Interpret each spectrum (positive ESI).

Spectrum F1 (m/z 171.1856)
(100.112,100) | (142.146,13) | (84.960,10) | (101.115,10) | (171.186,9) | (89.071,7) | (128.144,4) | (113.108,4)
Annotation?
Likely formula C10H22N2 ([M+H]+, ion C10H23N2+). Eluted at 461 s.
Annotated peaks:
- 171.186 C10H23N2+ precursor
- 128.144 C8H18N+ loss of C2H5N
- 100.112 C6H14N+ loss of C4H9N

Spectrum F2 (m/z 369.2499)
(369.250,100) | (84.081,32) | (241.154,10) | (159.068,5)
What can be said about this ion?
Likely formula C18H32N4O4 ([M+H]+, ion C18H33N4O4+). A better scan would help confirm this. Eluted at 466 s.
Annotated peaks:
- 369.250 C18H33N4O4+ precursor
- 241.154 C12H21N2O3+
- 159.068 C10H9NO+•
- 84.081 C5H10N+
Structure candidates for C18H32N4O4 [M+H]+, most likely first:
- CCOC(=O)C1CCCN1C(=O)C1CCCN1C(=O)C(N)CCCCN (in silico) 13%
- CC(C)CC1C(=O)NC(CCCCN)C(=O)N2CC(O)CC2C(=O)N1C (in silico) 5%
- none of these 82%

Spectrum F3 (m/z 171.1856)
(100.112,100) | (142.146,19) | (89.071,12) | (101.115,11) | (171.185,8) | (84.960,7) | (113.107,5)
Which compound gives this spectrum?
Likely formula C10H22N2 ([M+H]+, ion C10H23N2+). Eluted at 492 s.
Annotated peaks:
- 171.185 C10H23N2+ precursor
- 113.107 C6H13N2+ loss of C4H10
- 100.112 C6H14N+ loss of C4H9N
Structure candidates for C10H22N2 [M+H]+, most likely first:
- N,N,N',N'-tetraethylethene-1,2-diamine, CCN(C=CN(CC)CC)CC 12%
- none of these 88%

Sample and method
Species: Homo sapiens
Acquired on: Q Exactive
Study design: Sputum methanol extracts from cystic fibrosis patients treated with tobramycin were analysed by HILIC LC-MS/MS to detect tobramycin and its metabolites. Some patients had Aspergillus reads in oxygen experiments and others did not. Each patient has five replicate injections.
Sample: method: HILIC positive DDA Q Exactive; material: sputum; treatment: tobramycin; clinical group: cystic fibrosis; aspergillus reads: present; extract: methanol, then water/methanol 4:1
Study: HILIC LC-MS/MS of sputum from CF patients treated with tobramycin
Tags: Cystic fibrosis, HILIC, Sputum
MassIVE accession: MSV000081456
